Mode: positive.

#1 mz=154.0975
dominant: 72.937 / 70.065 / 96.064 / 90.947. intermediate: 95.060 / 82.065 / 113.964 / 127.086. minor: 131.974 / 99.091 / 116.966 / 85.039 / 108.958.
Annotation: C7H12N3O+; most likely C7H11N3O as [M+H]+. No structure assigned. Some main peaks are unassigned, so the spectrum may be mixed. It comes off at 42 s.

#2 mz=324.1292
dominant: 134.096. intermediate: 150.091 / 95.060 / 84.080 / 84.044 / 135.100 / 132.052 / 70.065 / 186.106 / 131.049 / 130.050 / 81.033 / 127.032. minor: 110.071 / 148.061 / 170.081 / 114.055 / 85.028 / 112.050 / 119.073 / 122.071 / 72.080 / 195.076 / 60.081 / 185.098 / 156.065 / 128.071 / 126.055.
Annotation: Ion formula probably C12H22NO9+. The call may need more than this one scan. It comes off at 66 s.
Fragment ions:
  170.081 C8H12NO3+ loss of C4H10O6
  156.065 C7H10NO3+ loss of C5H12O6
  150.091 C9H12NO+ loss of C3H10O8
  148.061 C5H10NO4+ loss of C7H12O5
  134.096 C9H12N+ loss of C3H10O9
  131.049 C9H7O+ loss of C3H15NO8
  130.050 C5H8NO3+ loss of C7H14O6
  128.071 C6H10NO2+ loss of C6H12O7
  126.055 C6H8NO2+ loss of C6H14O7
  114.055 C5H8NO2+
  85.028 C4H5O2+
  84.080 C5H10N+
  84.044 C4H6NO+
  81.033 C5H5O+
  72.080 C4H10N+
  70.065 C4H8N+
  60.081 C3H10N+

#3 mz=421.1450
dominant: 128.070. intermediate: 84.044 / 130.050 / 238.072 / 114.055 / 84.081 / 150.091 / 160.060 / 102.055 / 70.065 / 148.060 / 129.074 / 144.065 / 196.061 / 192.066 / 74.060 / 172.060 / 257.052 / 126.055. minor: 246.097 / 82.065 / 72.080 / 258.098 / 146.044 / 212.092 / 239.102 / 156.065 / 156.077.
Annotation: Ion formula probably C16H25N2O11+. This ion alone may not settle the call. It comes off at 66 s.
Fragment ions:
  258.098 C11H16NO6+ loss of C5H9NO5
  246.097 C10H16NO6+ loss of C6H9NO5
  239.102 C11H15N2O4+ loss of C5H10O7
  238.072 C11H12NO5+ loss of C5H13NO6
  212.092 C10H14NO4+
  196.061 C9H10NO4+
  192.066 C10H10NO3+
  172.060 C7H10NO4+
  160.060 C6H10NO4+
  156.065 C7H10NO3+
  150.091 C9H12NO+
  148.060 C5H10NO4+
  146.044 C5H8NO4+
  144.065 C6H10NO3+
  130.050 C5H8NO3+
  128.070 C6H10NO2+
  126.055 C6H8NO2+
  114.055 C5H8NO2+
  102.055 C4H8NO2+
  84.081 C5H10N+
  84.044 C4H6NO+
  82.065 C5H8N+
  74.060 C3H8NO+
  72.080 C4H10N+
  70.065 C4H8N+

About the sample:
Organism or sample type: Amycolatopsis japonicum
Acquired on: Orbitrap ID-X
Preparation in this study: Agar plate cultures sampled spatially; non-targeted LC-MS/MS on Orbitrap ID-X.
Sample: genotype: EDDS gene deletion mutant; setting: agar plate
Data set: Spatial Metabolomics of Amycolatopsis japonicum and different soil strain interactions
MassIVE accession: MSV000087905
